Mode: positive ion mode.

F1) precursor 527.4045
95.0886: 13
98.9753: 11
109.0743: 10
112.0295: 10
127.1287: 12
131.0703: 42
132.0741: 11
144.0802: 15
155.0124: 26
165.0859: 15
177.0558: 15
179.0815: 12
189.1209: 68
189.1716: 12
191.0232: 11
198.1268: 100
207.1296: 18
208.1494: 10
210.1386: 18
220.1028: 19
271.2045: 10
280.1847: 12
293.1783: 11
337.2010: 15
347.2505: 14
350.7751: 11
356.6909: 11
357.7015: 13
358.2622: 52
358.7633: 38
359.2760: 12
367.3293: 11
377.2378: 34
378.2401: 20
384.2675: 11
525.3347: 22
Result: Fragments with one fitting formula: 144.0802 C10H10N+, 131.0703 C6H11O3+. No formula scored well. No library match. It comes off at 10.8 min.

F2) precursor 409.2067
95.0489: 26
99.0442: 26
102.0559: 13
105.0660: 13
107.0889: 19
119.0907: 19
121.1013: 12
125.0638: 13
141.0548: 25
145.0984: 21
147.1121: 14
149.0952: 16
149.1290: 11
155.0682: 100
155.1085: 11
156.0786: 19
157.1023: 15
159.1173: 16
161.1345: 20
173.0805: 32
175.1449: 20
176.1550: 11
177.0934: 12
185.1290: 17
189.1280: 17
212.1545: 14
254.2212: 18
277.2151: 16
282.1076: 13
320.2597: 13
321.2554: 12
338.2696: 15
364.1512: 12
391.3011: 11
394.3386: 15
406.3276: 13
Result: Fragments with one fitting formula: 159.1173 C12H15+, 147.1121 C6H15N2O2+, 141.0548 C7H9O3+, 121.1013 C9H13+, 99.0442 C5H7O2+. No formula scored well. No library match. It comes off at 9.3 min.

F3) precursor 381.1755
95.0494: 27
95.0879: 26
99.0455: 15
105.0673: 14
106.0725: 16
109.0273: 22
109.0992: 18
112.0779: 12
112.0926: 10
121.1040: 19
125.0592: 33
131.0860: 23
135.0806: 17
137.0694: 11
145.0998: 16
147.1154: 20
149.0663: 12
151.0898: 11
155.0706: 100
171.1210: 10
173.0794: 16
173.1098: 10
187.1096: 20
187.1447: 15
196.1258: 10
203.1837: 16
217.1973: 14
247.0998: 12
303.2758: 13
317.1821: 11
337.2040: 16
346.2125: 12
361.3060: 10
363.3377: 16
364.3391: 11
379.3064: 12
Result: Best ion formula, uncertain: C16H29O10+. It comes off at 9.5 min.

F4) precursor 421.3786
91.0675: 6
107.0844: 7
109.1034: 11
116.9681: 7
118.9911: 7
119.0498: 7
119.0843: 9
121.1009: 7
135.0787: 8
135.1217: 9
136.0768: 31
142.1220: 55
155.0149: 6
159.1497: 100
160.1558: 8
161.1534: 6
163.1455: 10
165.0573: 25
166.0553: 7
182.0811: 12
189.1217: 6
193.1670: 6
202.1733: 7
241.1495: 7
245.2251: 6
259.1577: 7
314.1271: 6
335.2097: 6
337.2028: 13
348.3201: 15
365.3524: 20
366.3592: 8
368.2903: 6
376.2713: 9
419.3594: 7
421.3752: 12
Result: Best ion formula, uncertain: C26H49N2O2+. It comes off at 10.9 min.
Peak formulas, by exact mass: m/z 107.0844 C8H11+; m/z 119.0498 C8H7O+; m/z 119.0843 C9H11+; m/z 121.1009 C9H13+; m/z 142.1220 C8H16NO+; m/z 159.1497 C8H19N2O+; m/z 245.2251 C18H29+ (loss of C8H20N2O2); m/z 365.3524 C23H45N2O+ (loss of C3H4O); m/z 421.3752 C26H49N2O2+ (precursor)

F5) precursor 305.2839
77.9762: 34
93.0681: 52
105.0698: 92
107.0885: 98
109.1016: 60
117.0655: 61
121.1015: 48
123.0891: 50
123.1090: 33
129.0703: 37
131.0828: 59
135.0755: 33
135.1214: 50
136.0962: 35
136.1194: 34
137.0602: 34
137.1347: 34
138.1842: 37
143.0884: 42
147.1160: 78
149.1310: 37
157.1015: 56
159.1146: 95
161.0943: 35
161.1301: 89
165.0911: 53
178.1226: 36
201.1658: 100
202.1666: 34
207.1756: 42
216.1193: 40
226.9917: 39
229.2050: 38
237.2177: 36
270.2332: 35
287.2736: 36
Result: Best ion formula, uncertain: C21H37O+. It comes off at 10.5 min.

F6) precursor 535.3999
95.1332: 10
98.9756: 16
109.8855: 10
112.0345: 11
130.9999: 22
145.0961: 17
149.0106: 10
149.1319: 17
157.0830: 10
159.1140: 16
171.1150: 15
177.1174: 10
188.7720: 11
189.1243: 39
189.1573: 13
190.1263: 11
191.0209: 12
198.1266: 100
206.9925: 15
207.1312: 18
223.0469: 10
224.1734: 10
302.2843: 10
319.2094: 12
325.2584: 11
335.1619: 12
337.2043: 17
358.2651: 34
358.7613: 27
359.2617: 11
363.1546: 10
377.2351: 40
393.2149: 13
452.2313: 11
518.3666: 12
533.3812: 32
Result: Fragments with one fitting formula: 149.1319 C11H17+, 145.0961 C6H13N2O2+. No formula scored well. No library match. It comes off at 10.8 min.

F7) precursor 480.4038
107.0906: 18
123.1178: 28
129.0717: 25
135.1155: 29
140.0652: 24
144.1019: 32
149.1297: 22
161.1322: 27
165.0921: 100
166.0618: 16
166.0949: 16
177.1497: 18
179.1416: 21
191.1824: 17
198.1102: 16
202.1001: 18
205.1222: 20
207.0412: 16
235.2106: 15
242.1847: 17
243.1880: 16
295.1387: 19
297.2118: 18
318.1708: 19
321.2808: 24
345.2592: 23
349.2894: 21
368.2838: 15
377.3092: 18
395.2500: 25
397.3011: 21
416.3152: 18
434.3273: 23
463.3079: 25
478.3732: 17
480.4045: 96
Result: Fragments with one fitting formula: 161.1322 C12H17+, 144.1019 C7H14NO2+. No formula scored well. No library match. It comes off at 10.9 min.

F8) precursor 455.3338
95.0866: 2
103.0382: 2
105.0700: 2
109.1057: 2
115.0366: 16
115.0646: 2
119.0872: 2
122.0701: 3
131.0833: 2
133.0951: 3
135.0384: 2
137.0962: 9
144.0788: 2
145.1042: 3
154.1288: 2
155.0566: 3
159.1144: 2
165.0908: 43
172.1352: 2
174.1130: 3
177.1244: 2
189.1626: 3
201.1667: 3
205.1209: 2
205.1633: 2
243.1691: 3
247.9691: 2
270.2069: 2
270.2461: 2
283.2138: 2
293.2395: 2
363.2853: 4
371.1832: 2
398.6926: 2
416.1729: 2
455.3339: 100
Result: Best ion formula, uncertain: C24H48NaO6+. It comes off at 10.3 min.
Peak formulas, by exact mass: m/z 103.0382 C4H7O3+; m/z 105.0700 C8H9+; m/z 115.0366 C3H8NaO3+; m/z 137.0962 C9H13O+; m/z 165.0908 C10H13O2+; m/z 177.1244 C10H18NaO+; m/z 189.1626 C14H21+; m/z 205.1209 C13H17O2+; m/z 363.2853 C21H40NaO3+ (loss of C3H8O3); m/z 455.3339 C24H48NaO6+ (precursor)

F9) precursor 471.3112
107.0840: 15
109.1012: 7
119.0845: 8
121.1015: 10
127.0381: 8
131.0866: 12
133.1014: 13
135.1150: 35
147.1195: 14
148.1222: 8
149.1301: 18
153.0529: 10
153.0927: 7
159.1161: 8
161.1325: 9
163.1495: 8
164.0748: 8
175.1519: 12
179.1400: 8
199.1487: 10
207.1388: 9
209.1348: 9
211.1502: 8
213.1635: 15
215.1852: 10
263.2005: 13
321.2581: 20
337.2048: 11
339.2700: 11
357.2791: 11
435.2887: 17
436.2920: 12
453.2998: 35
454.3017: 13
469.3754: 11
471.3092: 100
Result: Best ion formula, uncertain: C29H43O5+. It comes off at 10.7 min.

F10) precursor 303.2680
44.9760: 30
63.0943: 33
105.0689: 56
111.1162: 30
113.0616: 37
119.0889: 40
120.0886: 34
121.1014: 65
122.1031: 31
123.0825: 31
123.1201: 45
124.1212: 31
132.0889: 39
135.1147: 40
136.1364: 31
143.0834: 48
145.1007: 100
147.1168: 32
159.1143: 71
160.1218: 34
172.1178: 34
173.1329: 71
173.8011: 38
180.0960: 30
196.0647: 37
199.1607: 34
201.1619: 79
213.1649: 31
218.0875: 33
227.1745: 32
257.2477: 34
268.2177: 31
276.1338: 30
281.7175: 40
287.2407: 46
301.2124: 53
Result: Best ion formula, uncertain: C21H35O+. Much of the strong signal is not assigned to this ion. It comes off at 10.9 min.

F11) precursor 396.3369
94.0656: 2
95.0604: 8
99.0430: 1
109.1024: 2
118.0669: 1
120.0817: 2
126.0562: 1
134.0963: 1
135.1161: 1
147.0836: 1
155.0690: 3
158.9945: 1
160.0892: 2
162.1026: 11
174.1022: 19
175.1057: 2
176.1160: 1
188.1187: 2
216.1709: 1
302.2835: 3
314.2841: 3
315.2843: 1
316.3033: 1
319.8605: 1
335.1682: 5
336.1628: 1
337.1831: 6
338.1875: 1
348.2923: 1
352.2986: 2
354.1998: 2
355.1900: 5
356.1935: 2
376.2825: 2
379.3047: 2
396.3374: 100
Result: Fragments with one fitting formula: 135.1161 C10H15+, 134.0963 C9H12N+, 95.0604 C5H7N2+, 94.0656 C6H8N+. Ranked ion formulas (unconfirmed): C26H42N3+ (score 0.10, explains 48%). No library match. It comes off at 10.3 min.

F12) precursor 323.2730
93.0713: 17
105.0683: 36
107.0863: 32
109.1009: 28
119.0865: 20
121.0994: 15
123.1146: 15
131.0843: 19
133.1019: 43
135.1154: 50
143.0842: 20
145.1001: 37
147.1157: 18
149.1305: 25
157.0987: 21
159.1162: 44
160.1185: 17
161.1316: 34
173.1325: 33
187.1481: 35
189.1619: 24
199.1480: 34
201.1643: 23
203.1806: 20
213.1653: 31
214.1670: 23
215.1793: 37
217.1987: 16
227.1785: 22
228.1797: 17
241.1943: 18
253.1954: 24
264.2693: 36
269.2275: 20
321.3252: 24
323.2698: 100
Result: Fragments with one fitting formula: 173.1325 C13H17+, 161.1316 C12H17+, 159.1162 C12H15+, 147.1157 C11H15+, 145.1001 C11H13+, 133.1019 C10H13+, 109.1009 C8H13+, 107.0863 C8H11+. No formula scored well. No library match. It comes off at 9.9 min.

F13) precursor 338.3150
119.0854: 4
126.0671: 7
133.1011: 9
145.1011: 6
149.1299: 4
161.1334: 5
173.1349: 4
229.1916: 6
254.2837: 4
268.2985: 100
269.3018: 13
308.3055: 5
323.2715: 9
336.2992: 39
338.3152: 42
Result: Fragments with one fitting formula: 133.1011 C10H13+. No formula scored well. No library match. It comes off at 10.0 min.

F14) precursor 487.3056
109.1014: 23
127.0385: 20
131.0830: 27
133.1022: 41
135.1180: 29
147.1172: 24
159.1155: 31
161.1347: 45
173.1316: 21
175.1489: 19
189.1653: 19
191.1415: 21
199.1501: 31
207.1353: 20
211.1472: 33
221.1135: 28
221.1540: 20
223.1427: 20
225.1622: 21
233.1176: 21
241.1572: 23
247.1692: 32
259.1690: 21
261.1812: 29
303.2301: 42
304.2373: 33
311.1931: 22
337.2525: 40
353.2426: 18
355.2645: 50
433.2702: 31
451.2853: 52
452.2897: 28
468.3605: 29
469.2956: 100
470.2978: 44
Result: Best ion formula, uncertain: C29H43O6+. It comes off at 9.3 min.
Peak formulas, by exact mass: m/z 109.1014 C8H13+; m/z 127.0385 C6H7O3+; m/z 147.1172 C11H15+; m/z 159.1155 C12H15+; m/z 173.1316 C13H17+; m/z 175.1489 C13H19+; m/z 191.1415 C13H19O+; m/z 211.1472 C16H19+; m/z 221.1540 C14H21O2+; m/z 225.1622 C17H21+; m/z 233.1176 C14H17O3+; m/z 241.1572 C17H21O+; m/z 247.1692 C16H23O2+; m/z 259.1690 C17H23O2+; m/z 303.2301 C20H31O2+ (loss of C9H12O4); m/z 304.2373 C20H32O2+•; m/z 337.2525 C24H33O+ (loss of C5H10O5); m/z 355.2645 C24H35O2+ (loss of C5H8O4); m/z 433.2702 C29H37O3+ (loss of 3 H2O); m/z 451.2853 C29H39O4+ (loss of 2 H2O); m/z 452.2897 C29H40O4+•; m/z 469.2956 C29H41O5+ (loss of H2O)

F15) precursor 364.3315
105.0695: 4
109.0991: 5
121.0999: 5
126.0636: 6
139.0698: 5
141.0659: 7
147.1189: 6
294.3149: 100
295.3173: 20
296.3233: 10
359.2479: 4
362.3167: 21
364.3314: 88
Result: Ranked ion formulas (unconfirmed): C22H42N3O+ (score 0.50, explains 33%). If right, neutral C22H41N3O, [M+H]+. If C22H42N3O+: main product ions: 294.3149 C20H40N+, 105.0695 C8H9+. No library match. It comes off at 10.2 min.

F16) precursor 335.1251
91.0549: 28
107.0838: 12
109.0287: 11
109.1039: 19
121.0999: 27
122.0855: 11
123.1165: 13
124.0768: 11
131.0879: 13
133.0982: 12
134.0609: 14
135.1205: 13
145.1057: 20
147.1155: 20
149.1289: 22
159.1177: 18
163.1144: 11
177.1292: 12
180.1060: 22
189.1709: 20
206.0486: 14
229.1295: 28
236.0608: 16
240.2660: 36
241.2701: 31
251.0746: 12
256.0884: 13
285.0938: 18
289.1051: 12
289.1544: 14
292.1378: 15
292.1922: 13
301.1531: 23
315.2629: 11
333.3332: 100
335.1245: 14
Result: Fragments with one fitting formula: 123.1165 C9H15+, 109.0287 C6H5O2+, 91.0549 C7H7+. No formula scored well. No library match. It comes off at 9.8 min.

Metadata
The study covers: Homo sapiens, Rattus norvegicus
Instrument: maXis
Preparation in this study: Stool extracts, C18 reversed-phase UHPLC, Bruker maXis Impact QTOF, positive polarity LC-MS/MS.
Material: stool
Method: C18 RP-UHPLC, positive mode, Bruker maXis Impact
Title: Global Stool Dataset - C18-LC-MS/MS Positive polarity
Keywords: Stool
